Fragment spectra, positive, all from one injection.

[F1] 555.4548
[555.4534, 1.00] "C40H59O+ (precursor)"|[537.4430, 0.39] "C40H57+ loss of H2O"|[271.2422, 0.46] "C20H31+"|[269.2264, 0.44] "C20H29+"|[175.1476, 0.29] "C13H19+"|[161.1322, 0.20] "C12H17+"|[159.1166, 0.27]|[149.1322, 0.61] "C11H17+"|[145.1007, 0.43]|[135.1165, 0.42]|[121.1008, 0.35]|[107.0850, 0.39] "C8H11+"|[95.0848, 0.58] "C7H11+"|[81.0689, 0.30] "C6H9+"
ID: Ion formula probably C40H59O+. Estimated probability 0.85. Elutes at 938 s.

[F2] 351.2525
[351.2527, 1.00] "C21H35O4+ (precursor)"|[319.2263, 0.16] "C20H31O3+ loss of CH4O"|[259.2056, 0.48] "C18H27O+ loss of C3H8O3"|[241.1954, 0.21] "C18H25+ loss of C3H10O4"|[175.1479, 0.15] "C13H19+ loss of C8H16O4"|[161.1319, 0.21] "C12H17+ loss of C9H18O4"|[147.1163, 0.16]|[133.1009, 0.19]|[121.1005, 0.19]|[119.0851, 0.22] "C9H11+"|[109.1004, 0.17] "C8H13+"|[105.0688, 0.21] "C8H9+"|[93.0689, 0.20] "C7H9+"|[91.0535, 0.16] "C7H7+"
ID: A weak lead: MG 18:4, C21H34O4, [M+H]+. Estimated probability 0.67. Elutes at 707 s.

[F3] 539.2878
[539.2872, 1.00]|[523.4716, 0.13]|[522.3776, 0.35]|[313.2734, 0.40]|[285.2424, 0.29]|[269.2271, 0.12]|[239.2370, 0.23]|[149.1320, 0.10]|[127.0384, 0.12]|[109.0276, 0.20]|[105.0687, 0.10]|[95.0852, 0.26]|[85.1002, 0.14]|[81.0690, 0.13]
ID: By mass alone: 149.1320 C11H17+, 127.0384 C6H7O3+, 95.0852 C7H11+, 85.1002 C6H13+, 81.0690 C6H9+. Elutes at 932 s.

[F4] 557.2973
[331.2845, 0.60] "C19H39O4+"|[313.2737, 1.00] "C19H37O3+"|[239.2368, 0.50] "C16H31O+"|[191.0010, 0.04] "C6H7O5S+"|[137.1319, 0.02]|[127.0384, 0.03]|[123.1169, 0.07] "C9H15+"|[111.1171, 0.02]|[109.1008, 0.12] "C8H13+"|[99.1162, 0.04]|[97.1005, 0.06] "C7H13+"|[95.0849, 0.19] "C7H11+"|[83.0842, 0.09]|[71.0843, 0.07]
ID: A weak lead: SQMG 16:0, C25H48O11S, [M+H]+. Estimated probability 0.63. Elutes at 651 s.

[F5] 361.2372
[283.2062, 0.97]|[265.1951, 0.59] "C20H25+ loss of C2H8O4"|[223.1481, 1.00]|[181.1014, 0.53] "C14H13+ loss of C8H20O4"|[163.1115, 0.78] "C11H15O+ loss of C11H18O3"|[157.1010, 0.39]|[155.0857, 0.31] "C12H11+"|[145.1013, 0.94]|[143.0854, 0.33] "C11H11+"|[131.0854, 0.31]|[121.1011, 0.33]|[119.0853, 0.36] "C9H11+"|[105.0695, 0.42] "C8H9+"|[93.0695, 0.31] "C7H9+"
ID: Ion formula C22H33O4+; adduct and structure open. Estimated probability 0.98. Elutes at 547 s.

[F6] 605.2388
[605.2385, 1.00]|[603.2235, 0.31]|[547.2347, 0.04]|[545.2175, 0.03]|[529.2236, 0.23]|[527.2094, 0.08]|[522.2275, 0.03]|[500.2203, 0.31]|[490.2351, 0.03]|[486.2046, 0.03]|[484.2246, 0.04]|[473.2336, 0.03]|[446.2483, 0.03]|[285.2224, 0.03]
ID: C35H33N4O6+; most likely C35H32N4O6 as [M+H]+. No structure assigned. Elutes at 969 s.

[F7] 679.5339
[455.3521, 0.16]|[251.2007, 0.12] "C16H27O2+"|[225.1848, 0.14] "C14H25O2+"|[221.1535, 0.12] "C14H21O2+"|[199.1695, 0.12] "C12H23O2+"|[195.1383, 0.15] "C12H19O2+"|[169.1222, 0.12] "C10H17O2+"|[163.1112, 0.12] "C11H15O+"|[137.0959, 0.33] "C9H13O+"|[115.1112, 1.00] "C7H15O+"|[111.0798, 0.28] "C7H11O+"|[85.0639, 0.45] "C5H9O+"|[83.0846, 0.35] "C6H11+"|[75.0429, 0.10] "C3H7O2+"
ID: C37H75O10+; most likely C37H74O10 as [M+H]+. No structure assigned. Estimated probability 0.78. Elutes at 921 s.
Possible structures for C37H74O10 [M+H]+ (probability): 4,6,8,10,12,14,16,18,20,22-decamethoxyheptacos-1-ene, C=CCC(CC(CC(CC(CC(CC(CC(CC(CC(CC(CCCCC)OC)OC)OC)OC)OC)OC)OC)OC)OC)OC, p=0.44; something else, p=0.56

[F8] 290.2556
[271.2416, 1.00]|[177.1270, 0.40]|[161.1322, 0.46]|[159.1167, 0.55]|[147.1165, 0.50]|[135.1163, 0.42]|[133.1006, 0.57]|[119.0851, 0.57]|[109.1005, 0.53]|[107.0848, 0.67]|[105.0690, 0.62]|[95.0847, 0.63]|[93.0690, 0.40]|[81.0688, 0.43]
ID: By mass alone: 109.1005 C8H13+, 95.0847 C7H11+. Elutes at 789 s.

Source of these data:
Source: Dictyota pulchella
Acquired on: impact II
Preparation in this study: Organic extracts (MeOH; BuOH and EtOAc fractions of Dichothrix) analyzed by LC-MS/MS on a Bruker impact II.
Dataset: Sea Urchin Feeding studies
Keywords: cyanobacteria, algae, sea urchin, molassamide, dictyol B
Accession: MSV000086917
